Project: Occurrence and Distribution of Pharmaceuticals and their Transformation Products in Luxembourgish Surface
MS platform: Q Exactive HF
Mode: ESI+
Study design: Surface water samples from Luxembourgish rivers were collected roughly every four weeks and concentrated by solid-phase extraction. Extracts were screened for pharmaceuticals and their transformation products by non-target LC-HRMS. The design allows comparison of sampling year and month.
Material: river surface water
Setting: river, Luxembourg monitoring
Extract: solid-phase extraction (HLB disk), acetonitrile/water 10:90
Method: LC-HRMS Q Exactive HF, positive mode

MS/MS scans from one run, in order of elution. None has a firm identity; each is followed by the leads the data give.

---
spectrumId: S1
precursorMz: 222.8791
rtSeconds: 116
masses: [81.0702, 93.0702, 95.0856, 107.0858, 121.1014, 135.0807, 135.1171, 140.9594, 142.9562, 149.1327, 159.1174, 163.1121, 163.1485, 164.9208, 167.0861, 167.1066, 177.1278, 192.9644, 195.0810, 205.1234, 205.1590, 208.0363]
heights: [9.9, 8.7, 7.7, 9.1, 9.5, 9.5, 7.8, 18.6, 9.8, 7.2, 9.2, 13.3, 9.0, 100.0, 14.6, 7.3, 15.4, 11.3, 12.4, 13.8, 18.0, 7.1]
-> Ion formula probably C5HBrClO3+. Some main peaks are unassigned, so the spectrum may be mixed.

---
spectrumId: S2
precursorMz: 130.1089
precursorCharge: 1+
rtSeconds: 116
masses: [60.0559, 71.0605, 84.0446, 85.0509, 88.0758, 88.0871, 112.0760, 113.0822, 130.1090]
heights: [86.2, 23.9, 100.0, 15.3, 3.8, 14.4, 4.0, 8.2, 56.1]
ann: [null, "C3H7N2+ (CH5N3 lost)", null, null, null, "C3H10N3+ (CH2N2 lost)", null, "C4H9N4+ (NH3 lost)", "C4H12N5+ precursor"]
-> C4H12N5+; most likely C4H11N5 as [M+H]+. No structure assigned. Estimated probability 0.99.

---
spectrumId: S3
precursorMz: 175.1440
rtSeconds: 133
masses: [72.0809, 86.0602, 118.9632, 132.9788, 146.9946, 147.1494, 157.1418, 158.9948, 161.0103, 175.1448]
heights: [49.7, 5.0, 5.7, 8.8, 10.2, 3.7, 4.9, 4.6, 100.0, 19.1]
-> Ion formula probably C8H19N2O2+. Some main peaks are unassigned, so the spectrum may be mixed.

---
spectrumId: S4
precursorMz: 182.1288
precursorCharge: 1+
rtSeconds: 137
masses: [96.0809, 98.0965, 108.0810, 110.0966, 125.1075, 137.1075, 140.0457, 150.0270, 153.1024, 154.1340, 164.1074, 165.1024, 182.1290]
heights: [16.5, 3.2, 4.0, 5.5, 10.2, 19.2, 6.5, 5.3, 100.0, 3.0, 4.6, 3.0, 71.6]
ann: ["C6H10N+ (C3H6N2O lost)", null, null, "C7H12N+ (C2H4N2O lost)", "C7H13N2+ (C2H3NO lost)", "C8H13N2+ (CH3NO lost)", null, null, "C8H13N2O+ (CH3N lost)", null, null, null, "C9H16N3O+ precursor"]
-> C9H16N3O+; most likely C9H15N3O as [M+H]+. No structure assigned. Estimated probability 0.84.

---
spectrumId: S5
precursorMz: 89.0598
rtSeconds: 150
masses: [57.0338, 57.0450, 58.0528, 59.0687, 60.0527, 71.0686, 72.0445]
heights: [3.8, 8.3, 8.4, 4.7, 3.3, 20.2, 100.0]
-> Ion formula probably C4H9O2+. Some main peaks are unassigned, so the spectrum may be mixed.

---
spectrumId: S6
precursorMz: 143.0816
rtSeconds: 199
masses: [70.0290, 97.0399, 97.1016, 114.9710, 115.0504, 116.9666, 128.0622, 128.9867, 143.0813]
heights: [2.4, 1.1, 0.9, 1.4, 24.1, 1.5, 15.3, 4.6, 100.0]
ann: ["C3H4NO+ (C3H7NO lost)", "C4H5N2O+ (C2H6O lost)", null, null, "C4H7N2O2+ (C2H4 lost)", null, null, null, "C6H11N2O2+ precursor"]
-> C6H11N2O2+; most likely C6H10N2O2 as [M+H]+. No structure assigned. This scan alone may not settle the call. Estimated probability 0.88.

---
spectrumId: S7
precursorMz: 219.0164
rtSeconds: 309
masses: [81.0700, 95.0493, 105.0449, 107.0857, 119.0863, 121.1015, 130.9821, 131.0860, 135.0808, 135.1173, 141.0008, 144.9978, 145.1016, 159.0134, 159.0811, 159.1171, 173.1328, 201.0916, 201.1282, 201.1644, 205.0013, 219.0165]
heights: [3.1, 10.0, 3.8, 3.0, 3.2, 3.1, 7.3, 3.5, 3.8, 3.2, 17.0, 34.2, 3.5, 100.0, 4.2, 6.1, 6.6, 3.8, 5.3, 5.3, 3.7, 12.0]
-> No annotation.

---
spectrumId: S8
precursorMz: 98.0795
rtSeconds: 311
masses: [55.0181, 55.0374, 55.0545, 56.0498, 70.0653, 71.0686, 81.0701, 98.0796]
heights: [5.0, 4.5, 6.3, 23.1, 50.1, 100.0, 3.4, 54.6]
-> The ion is C5H9N2+. What was isolated is the M+1 isotope of that ion.
